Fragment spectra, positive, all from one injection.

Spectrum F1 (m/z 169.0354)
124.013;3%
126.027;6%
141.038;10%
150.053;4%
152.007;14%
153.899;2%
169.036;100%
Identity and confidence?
Composition C5H5N4O3+; not identified further. This scan alone may not settle the call. Observed at 0.3 min.

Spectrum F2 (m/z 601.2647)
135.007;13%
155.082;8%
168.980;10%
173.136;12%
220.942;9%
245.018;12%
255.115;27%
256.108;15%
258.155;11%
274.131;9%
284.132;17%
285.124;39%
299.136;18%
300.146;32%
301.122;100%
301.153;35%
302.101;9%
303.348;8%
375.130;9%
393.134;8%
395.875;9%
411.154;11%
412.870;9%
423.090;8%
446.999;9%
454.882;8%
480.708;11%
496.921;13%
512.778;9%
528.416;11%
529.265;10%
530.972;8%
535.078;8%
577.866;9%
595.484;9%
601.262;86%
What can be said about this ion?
C33H37N4O7+; most likely C33H36N4O7 as [M+H]+. No structure assigned. Likely class: Tetrapyrroles and derivatives. This scan alone may not settle the call. Confidence 0.86. Observed at 2.9 min.
Peak formulas, by exact mass: 155.082 C7H11N2O2+ | 256.108 C14H14N3O2+ | 423.090 C20H15N4O7+ (loss of C13H22) | 601.262 precursor

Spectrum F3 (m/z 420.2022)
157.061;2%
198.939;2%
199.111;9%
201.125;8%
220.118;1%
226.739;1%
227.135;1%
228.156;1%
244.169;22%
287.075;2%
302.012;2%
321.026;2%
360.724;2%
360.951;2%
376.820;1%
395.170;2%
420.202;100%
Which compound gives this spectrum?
Tentatively O=C(O)C1OC(Oc2ccc3c(c2)C24CCCCC2C(C3)NCC4)C(O)C(O)C1O or a related isomer (C22H29NO7, [M+H]+). This scan alone may not settle the call. Confidence 0.52. Observed at 2.2 min.
Peak formulas, by exact mass: 199.111 C14H15O+ | 220.118 C9H18NO5+ | 244.169 C16H22NO+ (loss of C6H8O6) | 420.202 precursor
Chance of each structure for C22H29NO7 [M+H]+: O=C(O)C1OC(Oc2ccc3c(c2)C24CCCCC2C(C3)NCC4)C(O)C(O)C1O: 52% | not listed: 48%

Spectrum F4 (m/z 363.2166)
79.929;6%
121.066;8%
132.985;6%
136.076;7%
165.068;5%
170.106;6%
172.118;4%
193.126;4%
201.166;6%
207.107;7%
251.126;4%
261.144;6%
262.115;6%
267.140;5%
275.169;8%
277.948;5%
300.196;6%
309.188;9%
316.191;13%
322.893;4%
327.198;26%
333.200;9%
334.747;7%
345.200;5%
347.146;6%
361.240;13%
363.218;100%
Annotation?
Composition C21H31O5+; not identified further. This scan alone may not settle the call. Observed at 3.1 min.

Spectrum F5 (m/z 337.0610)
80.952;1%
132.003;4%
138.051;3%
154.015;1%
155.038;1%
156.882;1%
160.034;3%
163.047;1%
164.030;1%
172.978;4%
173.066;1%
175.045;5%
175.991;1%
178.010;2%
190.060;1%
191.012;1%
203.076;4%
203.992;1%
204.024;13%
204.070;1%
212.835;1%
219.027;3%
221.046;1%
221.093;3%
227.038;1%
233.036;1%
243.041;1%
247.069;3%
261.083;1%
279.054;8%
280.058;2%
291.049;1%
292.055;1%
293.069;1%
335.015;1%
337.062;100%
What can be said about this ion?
Ranked ion formulas (unconfirmed): C13H13N4O5S+ (score 0.16, explains 90%). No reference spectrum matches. Observed at 0.2 min.

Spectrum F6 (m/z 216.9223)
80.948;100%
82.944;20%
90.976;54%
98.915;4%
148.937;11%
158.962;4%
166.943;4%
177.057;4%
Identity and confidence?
Reads as salt cluster ion (C2O2ClF3Na3+). Confidence 0.97. Observed at 0.2 min.

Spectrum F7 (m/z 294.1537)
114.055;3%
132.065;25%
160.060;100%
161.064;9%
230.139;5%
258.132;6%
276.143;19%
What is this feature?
C12H24NO7+; most likely C12H23NO7 as [M+H]+. No structure assigned. Likely class: Carboxylic acids and derivatives. Confidence 0.77. Observed at 0.4 min.
Peak formulas, by exact mass: 132.065 C5H10NO3+ (loss of C7H14O4) | 160.060 C6H10NO4+ (loss of C6H14O3) | 230.139 C11H20NO4+ (loss of CH2O2 + H2O) | 258.132 C12H20NO5+ (loss of 2 H2O) | 276.143 C12H22NO6+ (loss of H2O)

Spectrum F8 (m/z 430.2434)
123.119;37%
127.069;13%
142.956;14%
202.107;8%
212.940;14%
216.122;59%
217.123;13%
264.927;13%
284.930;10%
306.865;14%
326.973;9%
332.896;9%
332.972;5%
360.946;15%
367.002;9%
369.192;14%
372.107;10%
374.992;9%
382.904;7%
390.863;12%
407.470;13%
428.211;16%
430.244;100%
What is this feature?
Tentative composition C21H36NO8+. This scan alone may not settle the call. Observed at 2.7 min.

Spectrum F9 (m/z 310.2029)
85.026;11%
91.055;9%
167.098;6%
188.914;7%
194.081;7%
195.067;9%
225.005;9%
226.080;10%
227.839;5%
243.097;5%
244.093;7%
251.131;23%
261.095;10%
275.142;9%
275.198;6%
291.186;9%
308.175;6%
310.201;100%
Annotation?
Composition C17H28NO4+; not identified further. This scan alone may not settle the call. Observed at 3.1 min.

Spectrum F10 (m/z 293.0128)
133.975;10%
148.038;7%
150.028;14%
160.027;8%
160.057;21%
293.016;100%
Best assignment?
Composition C9H10N4NaO2S2+; not identified further. Another ion of the same compound would help confirm this. Observed at 2.5 min.

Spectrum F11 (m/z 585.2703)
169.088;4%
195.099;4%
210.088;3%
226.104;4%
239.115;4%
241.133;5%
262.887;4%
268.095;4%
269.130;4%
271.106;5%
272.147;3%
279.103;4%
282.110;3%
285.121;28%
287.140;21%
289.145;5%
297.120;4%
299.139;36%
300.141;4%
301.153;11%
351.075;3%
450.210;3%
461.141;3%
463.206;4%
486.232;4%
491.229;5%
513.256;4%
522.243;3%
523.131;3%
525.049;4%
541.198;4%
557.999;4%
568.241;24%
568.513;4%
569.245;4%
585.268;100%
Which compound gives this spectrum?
Tentative composition C33H37N4O6+. Likely class: Tetrapyrroles and derivatives. Confidence 0.84. Observed at 2.9 min.
Peak formulas, by exact mass: 195.099 C6H15N2O5+ | 210.088 C9H12N3O3+ | 226.104 C6H16N3O6+ | 241.133 C15H17N2O+ | 272.147 C13H22NO5+ | 279.103 C18H15O3+ | 299.139 C17H19N2O3+ | 450.210 C30H28NO3+ (loss of C3H9N3O3) | 461.141 C24H21N4O6+ (loss of C9H16) | 463.206 C30H27N2O3+ (loss of C3H10N2O3) | 486.232 C30H32NO5+ (loss of C3H5N3O) | 513.256 C30H33N4O4+ (loss of C3H4O2) | 522.243 C32H32N3O4+ (loss of CH5NO2) | 568.241 C33H34N3O6+ (loss of NH3) | 585.268 precursor
Chance of each structure for C33H36N4O6 [M+H]+: C=Cc1c(Cc2[nH]c(C=C3NC(=O)C(CCC(=O)O)=C3C)c(C)c2C=C)[nH]c(C=C2NC(=O)C(CCC(=O)O)=C2C)c1C: 6% | C=Cc1c(Cc2[nH]c(C=C3NC(=O)C(C)=C3CCC(=O)O)c(C)c2C=C)[nH]c(C=C2NC(=O)C(C)=C2CCC(=O)O)c1C: 5% | C=CC1=C(C)C(=O)NC1=Cc1[nH]c(Cc2[nH]c(C=C3NC(=O)C(C)=C3C=C)c(C)c2CCC(=O)O)c(CCC(=O)O)c1C: 4% | not listed: 85%

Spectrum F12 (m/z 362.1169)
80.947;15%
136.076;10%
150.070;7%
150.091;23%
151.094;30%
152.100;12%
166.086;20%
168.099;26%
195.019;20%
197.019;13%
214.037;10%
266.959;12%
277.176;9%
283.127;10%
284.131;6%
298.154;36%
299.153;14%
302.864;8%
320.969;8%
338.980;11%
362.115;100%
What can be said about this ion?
Likely Omeprazole sulfone, COc1ccc2nc(S(=O)(=O)Cc3ncc(C)c(OC)c3C)[nH]c2c1 or a close isomer (C17H19N3O4S, [M+H]+). Likely class: Benzimidazoles. Confidence 0.82. Observed at 3.0 min.
Peak formulas, by exact mass: 136.076 C8H10NO+ | 150.070 C4H12N3OS+ | 150.091 C9H12NO+ | 166.086 C9H12NO2+ (loss of C8H8N2O2S) | 284.131 C17H18NO3+ (loss of H2N2OS) | 298.154 C17H20N3O2+ (loss of O2S) | 362.115 precursor
Chance of each structure for C17H19N3O4S [M+H]+: Omeprazole sulfone, COc1ccc2nc(S(=O)(=O)Cc3ncc(C)c(OC)c3C)[nH]c2c1: 34% | COc1c(C)cnc(CS(=O)(=O)c2nc3ccccc3n2OC)c1C: 5% | COc1ccc2[nH]c(S(=O)Cc3ncc(C)c(OC)c3C)nc2c1O: 4% | not listed: 57%

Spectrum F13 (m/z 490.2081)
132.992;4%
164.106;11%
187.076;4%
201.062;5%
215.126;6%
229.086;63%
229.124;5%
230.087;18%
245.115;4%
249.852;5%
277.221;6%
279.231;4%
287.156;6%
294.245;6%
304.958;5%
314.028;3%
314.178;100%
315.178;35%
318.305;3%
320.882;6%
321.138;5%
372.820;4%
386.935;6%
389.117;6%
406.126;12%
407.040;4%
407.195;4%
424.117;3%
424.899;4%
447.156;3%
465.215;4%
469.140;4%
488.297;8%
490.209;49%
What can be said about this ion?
C25H32NO9+; most likely C25H31NO9 as [M+H]+. No structure assigned. This scan alone may not settle the call. Confidence 0.81. Observed at 3.2 min.
Peak formulas, by exact mass: 164.106 C10H14NO+ | 201.062 C5H13O8+ | 215.126 C11H19O4+ | 229.086 C14H13O3+ | 229.124 C15H17O2+ | 245.115 C15H17O3+ | 490.209 precursor
Chance of each structure for C25H31NO9 [M+H]+: COc1cc(C=CC=CC=CC(=O)N2CCCCC2)ccc1OC1OC(C(=O)O)C(O)C(O)C1O (in silico): 10% | not listed: 90%

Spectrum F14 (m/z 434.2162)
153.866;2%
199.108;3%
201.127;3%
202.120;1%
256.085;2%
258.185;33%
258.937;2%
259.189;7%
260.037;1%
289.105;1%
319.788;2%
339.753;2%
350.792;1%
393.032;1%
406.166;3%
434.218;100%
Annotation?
Tentatively dextrorphan O-glucuronide, CN1CCC23CCCCC2C1Cc1ccc(OC2OC(C(=O)O)C(O)C(O)C2O)cc13 or a related isomer (C23H31NO7, [M+H]+). Likely class: Morphinans. Confidence 0.65. Observed at 2.2 min.
Peak formulas, by exact mass: 201.127 C14H17O+ | 256.085 C11H14NO6+ (loss of C12H18O) | 258.185 C17H24NO+ (loss of C6H8O6) | 434.218 precursor
Chance of each structure for C23H31NO7 [M+H]+: dextrorphan O-glucuronide, CN1CCC23CCCCC2C1Cc1ccc(OC2OC(C(=O)O)C(O)C(O)C2O)cc13: 65% | C[N+]1(C2OC(C(=O)[O-])C(O)C(O)C2O)CCC23CCCCC2C1Cc1ccc(O)cc13 (in silico): 3% | not listed: 32%

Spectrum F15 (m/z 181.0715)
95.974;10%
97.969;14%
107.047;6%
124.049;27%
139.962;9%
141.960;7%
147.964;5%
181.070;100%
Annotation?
Composition C7H9N4O2+; not identified further. This scan alone may not settle the call. Observed at 1.6 min.

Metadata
Species: Homo sapiens
MS platform: maXis
Preparation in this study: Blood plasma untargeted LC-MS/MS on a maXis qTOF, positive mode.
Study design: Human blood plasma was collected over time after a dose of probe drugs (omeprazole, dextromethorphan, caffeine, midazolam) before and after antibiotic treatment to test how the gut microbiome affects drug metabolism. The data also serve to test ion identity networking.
Sample metadata: material: blood plasma; time: 480 min after dosing; treatment: probe drugs (omeprazole, dextromethorphan, caffeine, midazolam); method: LC-MS/MS positive mode maXis; clinical group: after antibiotics
Data set: INN - Drug Metabolism Blood
